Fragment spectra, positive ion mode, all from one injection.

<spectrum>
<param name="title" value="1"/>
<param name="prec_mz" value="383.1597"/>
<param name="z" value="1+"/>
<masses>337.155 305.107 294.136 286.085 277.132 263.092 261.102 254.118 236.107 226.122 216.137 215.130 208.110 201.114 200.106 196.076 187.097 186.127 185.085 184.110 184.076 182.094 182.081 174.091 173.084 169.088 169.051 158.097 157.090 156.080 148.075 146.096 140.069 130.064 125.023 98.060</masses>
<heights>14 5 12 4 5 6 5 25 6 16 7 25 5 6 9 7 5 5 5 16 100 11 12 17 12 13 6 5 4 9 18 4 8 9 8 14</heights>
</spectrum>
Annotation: Losses from the precursor: CH2O2 to 337.155, C5H7NO3 to 254.118. Small ions: 158.097 C11H12N+, 156.080 C11H10N+. Eluted at 8.0 min.

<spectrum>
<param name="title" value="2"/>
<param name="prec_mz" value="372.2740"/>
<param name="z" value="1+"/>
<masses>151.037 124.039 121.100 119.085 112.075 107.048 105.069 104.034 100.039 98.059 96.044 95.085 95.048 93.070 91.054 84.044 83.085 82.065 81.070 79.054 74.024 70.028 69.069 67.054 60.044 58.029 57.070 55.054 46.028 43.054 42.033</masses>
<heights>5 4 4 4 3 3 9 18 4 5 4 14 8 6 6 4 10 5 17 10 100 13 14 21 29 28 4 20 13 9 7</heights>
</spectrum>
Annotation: Tentatively sphingofungin B2, CCCCCCCC=CCCCCC=CC(O)C(O)C(O)C(N)C(=O)O or a related isomer (C20H37NO5, [M+H]+). (p = 0.51). Eluted at 8.0 min.
Fragment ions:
42.033 C2H4N+
43.054 C3H7+
46.028 CH4NO+
55.054 C4H7+
57.070 C4H9+
58.029 C2H4NO+
60.044 C2H6NO+
67.054 C5H7+
69.069 C5H9+
70.028 C3H4NO+
74.024 C2H4NO2+
79.054 C6H7+
81.070 C6H9+
82.065 C5H8N+
83.085 C6H11+
91.054 C7H7+
93.070 C7H9+
95.048 C6H7O+
95.085 C7H11+
98.059 C5H8NO+
100.039 C4H6NO2+
104.034 C3H6NO3+
105.069 C8H9+
119.085 C9H11+
124.039 C6H6NO2+
Chance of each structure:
22% sphingofungin B2, CCCCCCCC=CCCCCC=CC(O)C(O)C(O)C(N)C(=O)O as [M+H]+
8% sphingofungin B, CCCCCCC(O)CCCCCCC=CC(O)C(O)C(O)C(N)C(=O)O as [M+H-H2O]+
70% not listed

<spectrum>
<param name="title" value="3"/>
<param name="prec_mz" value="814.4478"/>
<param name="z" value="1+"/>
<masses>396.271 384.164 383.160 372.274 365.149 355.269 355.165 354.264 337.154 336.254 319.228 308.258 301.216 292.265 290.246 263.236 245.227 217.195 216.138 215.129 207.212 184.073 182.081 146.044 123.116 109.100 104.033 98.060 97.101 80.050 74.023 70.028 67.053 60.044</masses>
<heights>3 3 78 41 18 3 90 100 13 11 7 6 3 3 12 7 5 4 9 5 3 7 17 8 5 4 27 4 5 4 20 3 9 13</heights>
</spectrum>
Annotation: Small ions: 104.033 C3H6NO3+, 74.023 C2H4NO2+, 60.044 C2H6NO+. Eluted at 8.0 min.

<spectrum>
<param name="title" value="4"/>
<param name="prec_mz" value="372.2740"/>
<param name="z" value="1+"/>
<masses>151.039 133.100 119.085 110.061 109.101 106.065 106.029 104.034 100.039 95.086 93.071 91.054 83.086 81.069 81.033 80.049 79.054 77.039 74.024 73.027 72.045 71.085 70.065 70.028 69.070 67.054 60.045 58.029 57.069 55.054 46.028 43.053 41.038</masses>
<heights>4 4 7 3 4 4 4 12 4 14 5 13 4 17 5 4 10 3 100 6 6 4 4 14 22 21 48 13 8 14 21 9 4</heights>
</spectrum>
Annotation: Tentatively sphingofungin B2, CCCCCCCC=CCCCCC=CC(O)C(O)C(O)C(N)C(=O)O or a related isomer (C20H37NO5, [M+H]+). (p = 0.51). Eluted at 8.0 min.
Fragment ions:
43.053 C3H7+
46.028 CH4NO+
55.054 C4H7+
57.069 C4H9+
58.029 C2H4NO+
60.045 C2H6NO+
67.054 C5H7+
69.070 C5H9+
70.028 C3H4NO+
72.045 C3H6NO+
73.027 C3H5O2+
74.024 C2H4NO2+
79.054 C6H7+
81.033 C5H5O+
81.069 C6H9+
91.054 C7H7+
95.086 C7H11+
104.034 C3H6NO3+
109.101 C8H13+
119.085 C9H11+
151.039 C8H7O3+
Chance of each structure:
22% sphingofungin B2, CCCCCCCC=CCCCCC=CC(O)C(O)C(O)C(N)C(=O)O as [M+H]+
8% sphingofungin B, CCCCCCC(O)CCCCCCC=CC(O)C(O)C(O)C(N)C(=O)O as [M+H-H2O]+
70% not listed

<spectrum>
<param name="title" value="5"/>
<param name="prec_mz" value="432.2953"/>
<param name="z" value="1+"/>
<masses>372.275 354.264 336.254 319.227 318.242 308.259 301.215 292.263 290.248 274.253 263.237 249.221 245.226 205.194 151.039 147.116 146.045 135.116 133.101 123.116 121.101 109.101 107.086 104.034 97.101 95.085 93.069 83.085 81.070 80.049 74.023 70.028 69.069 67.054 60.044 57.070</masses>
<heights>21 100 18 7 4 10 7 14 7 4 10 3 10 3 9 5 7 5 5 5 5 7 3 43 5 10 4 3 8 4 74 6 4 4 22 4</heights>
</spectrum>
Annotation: [M+H]+ of C22H41NO7; probably 4-acetyloxy-2-amino-3,5,14-trihydroxyicos-6-enoic acid, CCCCCCC(O)CCCCCCC=CC(O)C(OC(C)=O)C(O)C(N)C(=O)O or a near isomer. (p = 0.78). Eluted at 8.0 min.
Fragment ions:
57.070 C4H9+
60.044 C2H6NO+
67.054 C5H7+
70.028 C3H4NO+
74.023 C2H4NO2+
81.070 C6H9+
95.085 C7H11+
97.101 C7H13+
104.034 C3H6NO3+
109.101 C8H13+
121.101 C9H13+
123.116 C9H15+
133.101 C10H13+
135.116 C10H15+
146.045 C5H8NO4+
147.116 C11H15+
151.039 C8H7O3+
263.237 C18H31O+ (loss of C4H11NO6)
274.253 C19H32N+ (loss of C3H10O7)
290.248 C19H32NO+ (loss of C3H10O6)
292.263 C19H34NO+ (loss of C3H8O6)
301.215 C20H29O2+ (loss of C2H13NO5)
308.259 C19H34NO2+ (loss of C3H8O5)
318.242 C20H32NO2+ (loss of C2H10O5)
319.227 C20H31O3+ (loss of C2H11NO4)
336.254 C20H34NO3+ (loss of C2H8O4)
354.264 C20H36NO4+ (loss of C2H6O3)
372.275 C20H38NO5+ (loss of C2H4O2)
Chance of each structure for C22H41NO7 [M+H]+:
21% Sphingofungin C, CCCCCCC(O)CCCCCCC=CC(OC(C)=O)C(O)C(O)C(N)C(=O)O
4% 4-acetyloxy-2-amino-3,5,14-trihydroxyicos-6-enoic acid, CCCCCCC(O)CCCCCCC=CC(O)C(OC(C)=O)C(O)C(N)C(=O)O
75% not listed

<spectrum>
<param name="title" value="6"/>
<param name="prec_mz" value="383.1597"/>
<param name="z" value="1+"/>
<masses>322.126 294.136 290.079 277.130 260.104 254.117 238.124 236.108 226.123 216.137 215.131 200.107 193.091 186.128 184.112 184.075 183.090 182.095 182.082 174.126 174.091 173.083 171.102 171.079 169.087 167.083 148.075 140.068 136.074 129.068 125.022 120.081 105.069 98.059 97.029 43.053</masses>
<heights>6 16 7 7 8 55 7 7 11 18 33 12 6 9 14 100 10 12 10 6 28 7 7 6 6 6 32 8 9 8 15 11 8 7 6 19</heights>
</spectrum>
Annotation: Losses from the precursor: C5H7NO3 to 254.117. Small ions: 120.081 C8H10N+, 97.029 C5H5O2+. Eluted at 8.0 min.

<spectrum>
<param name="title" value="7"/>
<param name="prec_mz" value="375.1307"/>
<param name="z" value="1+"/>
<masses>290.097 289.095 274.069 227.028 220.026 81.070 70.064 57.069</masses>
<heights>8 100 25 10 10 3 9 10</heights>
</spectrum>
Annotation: Ion C20H20N2NaO4+, likely [M+Na]+ of C20H20N2O4; structure open. This ion alone may not settle the call. (p = 0.89). Eluted at 8.0 min.
Fragment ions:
57.069 C4H9+
70.064 C4H8N+
289.095 C16H14N2NaO2+ (loss of C4H6O2)

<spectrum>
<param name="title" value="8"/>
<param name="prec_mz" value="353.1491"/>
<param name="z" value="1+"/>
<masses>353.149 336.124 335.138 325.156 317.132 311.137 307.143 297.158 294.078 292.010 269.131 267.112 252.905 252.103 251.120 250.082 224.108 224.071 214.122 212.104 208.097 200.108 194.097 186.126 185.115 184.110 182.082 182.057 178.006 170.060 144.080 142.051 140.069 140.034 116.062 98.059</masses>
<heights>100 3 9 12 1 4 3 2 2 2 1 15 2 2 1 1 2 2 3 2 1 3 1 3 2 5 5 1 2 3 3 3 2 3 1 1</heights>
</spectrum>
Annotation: The ion is C20H21N2O4+. A better scan would help confirm this. Eluted at 8.0 min.

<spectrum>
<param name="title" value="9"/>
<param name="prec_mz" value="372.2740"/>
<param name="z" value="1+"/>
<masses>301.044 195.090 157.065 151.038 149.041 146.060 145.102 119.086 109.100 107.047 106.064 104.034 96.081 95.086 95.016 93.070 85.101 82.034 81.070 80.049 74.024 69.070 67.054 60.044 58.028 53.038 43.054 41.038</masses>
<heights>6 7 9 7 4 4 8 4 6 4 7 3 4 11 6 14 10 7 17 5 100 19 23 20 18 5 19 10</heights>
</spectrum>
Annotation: Ion C20H38NO5+, likely [M+H]+ of C20H37NO5; structure open. (p = 0.85). Eluted at 8.0 min.
Fragment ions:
41.038 C3H5+
43.054 C3H7+
53.038 C4H5+
58.028 C2H4NO+
60.044 C2H6NO+
67.054 C5H7+
69.070 C5H9+
74.024 C2H4NO2+
80.049 C5H6N+
81.070 C6H9+
85.101 C6H13+
93.070 C7H9+
95.086 C7H11+
96.081 C6H10N+
151.038 C8H7O3+
157.065 C11H9O+
Chance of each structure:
21% sphingofungin B2, CCCCCCCC=CCCCCC=CC(O)C(O)C(O)C(N)C(=O)O as [M+H]+
8% sphingofungin B, CCCCCCC(O)CCCCCCC=CC(O)C(O)C(O)C(N)C(=O)O as [M+H-H2O]+
71% not listed

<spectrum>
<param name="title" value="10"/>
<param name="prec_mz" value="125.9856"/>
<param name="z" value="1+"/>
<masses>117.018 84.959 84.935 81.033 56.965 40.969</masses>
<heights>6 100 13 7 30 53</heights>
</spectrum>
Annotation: Reads as inorganic or metal-containing ion. (p = 0.80). Eluted at 8.1 min.

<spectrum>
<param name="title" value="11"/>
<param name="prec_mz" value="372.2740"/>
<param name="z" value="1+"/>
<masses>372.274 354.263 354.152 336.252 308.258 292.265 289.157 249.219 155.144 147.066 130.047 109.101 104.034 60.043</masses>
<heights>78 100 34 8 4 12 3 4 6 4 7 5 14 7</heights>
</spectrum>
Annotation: Ion C20H38NO5+, likely [M+H]+ of C20H37NO5; structure open. (p = 0.71). Eluted at 8.1 min.
Fragment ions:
60.043 C2H6NO+
104.034 C3H6NO3+
109.101 C8H13+
147.066 C6H11O4+
308.258 C19H34NO2+ (loss of CH2O2 + H2O)
336.252 C20H34NO3+ (loss of 2 H2O)
354.263 C20H36NO4+ (loss of H2O)
372.274 C20H38NO5+ precursor

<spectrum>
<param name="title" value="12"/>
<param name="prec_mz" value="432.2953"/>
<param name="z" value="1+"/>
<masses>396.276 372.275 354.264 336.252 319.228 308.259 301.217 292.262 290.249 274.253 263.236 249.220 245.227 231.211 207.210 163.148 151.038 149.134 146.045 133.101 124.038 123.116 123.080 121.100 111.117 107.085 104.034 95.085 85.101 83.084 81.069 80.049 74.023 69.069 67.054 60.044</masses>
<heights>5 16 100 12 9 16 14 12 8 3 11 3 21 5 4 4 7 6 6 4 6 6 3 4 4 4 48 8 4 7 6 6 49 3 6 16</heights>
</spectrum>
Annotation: [M+H]+ of C22H41NO7; probably 4-acetyloxy-2-amino-3,5,14-trihydroxyicos-6-enoic acid, CCCCCCC(O)CCCCCCC=CC(O)C(OC(C)=O)C(O)C(N)C(=O)O or a near isomer. (p = 0.77). Eluted at 8.1 min.
Fragment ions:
60.044 C2H6NO+
67.054 C5H7+
74.023 C2H4NO2+
80.049 C5H6N+
81.069 C6H9+
83.084 C6H11+
95.085 C7H11+
104.034 C3H6NO3+
123.116 C9H15+
124.038 C6H6NO2+
146.045 C5H8NO4+
151.038 C8H7O3+
163.148 C12H19+
207.210 C15H27+
231.211 C17H27+
263.236 C18H31O+ (loss of C4H11NO6)
292.262 C19H34NO+ (loss of C3H8O6)
308.259 C19H34NO2+ (loss of C3H8O5)
336.252 C20H34NO3+ (loss of C2H8O4)
354.264 C20H36NO4+ (loss of C2H6O3)
372.275 C20H38NO5+ (loss of C2H4O2)
Chance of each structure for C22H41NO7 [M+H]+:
21% Sphingofungin C, CCCCCCC(O)CCCCCCC=CC(OC(C)=O)C(O)C(O)C(N)C(=O)O
4% 4-acetyloxy-2-amino-3,5,14-trihydroxyicos-6-enoic acid, CCCCCCC(O)CCCCCCC=CC(O)C(OC(C)=O)C(O)C(N)C(=O)O
75% not listed

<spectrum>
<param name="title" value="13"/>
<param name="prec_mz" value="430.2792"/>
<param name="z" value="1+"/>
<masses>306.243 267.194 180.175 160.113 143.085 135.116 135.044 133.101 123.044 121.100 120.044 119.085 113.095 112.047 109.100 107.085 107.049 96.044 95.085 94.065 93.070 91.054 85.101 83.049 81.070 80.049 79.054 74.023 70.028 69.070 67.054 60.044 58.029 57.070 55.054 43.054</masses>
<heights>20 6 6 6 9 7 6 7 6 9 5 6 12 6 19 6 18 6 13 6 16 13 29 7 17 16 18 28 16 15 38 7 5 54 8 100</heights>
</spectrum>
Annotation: Ion C22H40NO7+, likely [M+H]+ of C22H39NO7; structure open. (p = 0.87). Eluted at 8.1 min.
Fragment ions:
43.054 C3H7+
55.054 C4H7+
57.070 C4H9+
58.029 C2H4NO+
60.044 C2H6NO+
67.054 C5H7+
69.070 C5H9+
70.028 C3H4NO+
74.023 C2H4NO2+
79.054 C6H7+
80.049 C5H6N+
81.070 C6H9+
83.049 C5H7O+
85.101 C6H13+
91.054 C7H7+
93.070 C7H9+
94.065 C6H8N+
95.085 C7H11+
96.044 C5H6NO+
107.049 C7H7O+
107.085 C8H11+
109.100 C8H13+
113.095 C7H13O+
119.085 C9H11+
120.044 C7H6NO+
121.100 C9H13+
123.044 C7H7O2+
133.101 C10H13+
135.044 C8H7O2+
135.116 C10H15+
143.085 C11H11+
180.175 C12H22N+
267.194 C16H27O3+ (loss of C6H13NO4)
306.243 C19H32NO2+ (loss of C3H8O5)

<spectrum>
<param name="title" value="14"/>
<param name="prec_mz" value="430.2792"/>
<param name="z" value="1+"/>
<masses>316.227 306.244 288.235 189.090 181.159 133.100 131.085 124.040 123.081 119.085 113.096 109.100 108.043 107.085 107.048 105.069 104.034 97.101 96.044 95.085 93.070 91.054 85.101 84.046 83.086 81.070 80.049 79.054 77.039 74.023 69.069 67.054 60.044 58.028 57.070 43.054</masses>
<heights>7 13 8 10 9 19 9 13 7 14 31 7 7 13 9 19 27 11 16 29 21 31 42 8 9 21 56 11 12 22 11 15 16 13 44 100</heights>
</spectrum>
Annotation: Ion C22H40NO7+, likely [M+H]+ of C22H39NO7; structure open. (p = 0.87). Eluted at 8.1 min.
Fragment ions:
43.054 C3H7+
57.070 C4H9+
60.044 C2H6NO+
67.054 C5H7+
69.069 C5H9+
74.023 C2H4NO2+
77.039 C6H5+
79.054 C6H7+
80.049 C5H6N+
81.070 C6H9+
83.086 C6H11+
85.101 C6H13+
91.054 C7H7+
93.070 C7H9+
95.085 C7H11+
96.044 C5H6NO+
97.101 C7H13+
104.034 C3H6NO3+
105.069 C8H9+
107.085 C8H11+
108.043 C6H6NO+
109.100 C8H13+
113.096 C7H13O+
119.085 C9H11+
123.081 C8H11O+
124.040 C6H6NO2+
131.085 C10H11+
133.100 C10H13+
181.159 C12H21O+
189.090 C12H13O2+
316.227 C20H30NO2+ (loss of C2H10O5)

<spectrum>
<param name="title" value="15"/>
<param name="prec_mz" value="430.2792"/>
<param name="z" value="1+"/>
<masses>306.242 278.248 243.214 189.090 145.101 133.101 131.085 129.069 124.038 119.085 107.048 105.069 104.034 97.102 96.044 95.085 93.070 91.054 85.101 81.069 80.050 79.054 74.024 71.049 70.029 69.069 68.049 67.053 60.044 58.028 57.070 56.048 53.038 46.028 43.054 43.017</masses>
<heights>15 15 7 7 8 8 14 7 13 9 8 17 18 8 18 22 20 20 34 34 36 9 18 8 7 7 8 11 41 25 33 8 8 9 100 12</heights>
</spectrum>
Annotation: Ion C22H40NO7+, likely [M+H]+ of C22H39NO7; structure open. (p = 0.87). Eluted at 8.1 min.
Fragment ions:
43.017 C2H3O+
43.054 C3H7+
46.028 CH4NO+
53.038 C4H5+
57.070 C4H9+
58.028 C2H4NO+
60.044 C2H6NO+
68.049 C4H6N+
69.069 C5H9+
70.029 C3H4NO+
71.049 C4H7O+
74.024 C2H4NO2+
79.054 C6H7+
80.050 C5H6N+
81.069 C6H9+
85.101 C6H13+
91.054 C7H7+
93.070 C7H9+
95.085 C7H11+
96.044 C5H6NO+
97.102 C7H13+
104.034 C3H6NO3+
105.069 C8H9+
119.085 C9H11+
124.038 C6H6NO2+
129.069 C10H9+
131.085 C10H11+
133.101 C10H13+
145.101 C11H13+
189.090 C12H13O2+
278.248 C18H32NO+ (loss of C4H8O6)
306.242 C19H32NO2+ (loss of C3H8O5)

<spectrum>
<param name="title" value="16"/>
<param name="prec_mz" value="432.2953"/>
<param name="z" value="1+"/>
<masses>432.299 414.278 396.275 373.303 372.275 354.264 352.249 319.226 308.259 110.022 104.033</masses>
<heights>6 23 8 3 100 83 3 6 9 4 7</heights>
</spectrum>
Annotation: Ion C22H42NO7+, likely [M+H]+ of C22H41NO7; structure open. A better scan would help confirm this. (p = 0.91). Eluted at 8.1 min.
Fragment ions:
104.033 C3H6NO3+
319.226 C20H31O3+ (loss of C2H11NO4)
354.264 C20H36NO4+ (loss of C2H6O3)
372.275 C20H38NO5+ (loss of C2H4O2)
396.275 C22H38NO5+ (loss of 2 H2O)
432.299 C22H42NO7+ precursor
Chance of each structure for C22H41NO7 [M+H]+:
17% Sphingofungin C, CCCCCCC(O)CCCCCCC=CC(OC(C)=O)C(O)C(O)C(N)C(=O)O
5% 4-acetyloxy-2-amino-3,5,14-trihydroxyicos-6-enoic acid, CCCCCCC(O)CCCCCCC=CC(O)C(OC(C)=O)C(O)C(N)C(=O)O
78% not listed

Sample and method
Species: Aspergillus section Flavi
Mass spectrometer: Agilent Quadrupole Time-of-Flight LC/MS
Extract: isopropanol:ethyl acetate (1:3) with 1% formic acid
Material: agar culture plugs
Time: 7 days
Medium: Czapek yeast agar (CYA)
Project: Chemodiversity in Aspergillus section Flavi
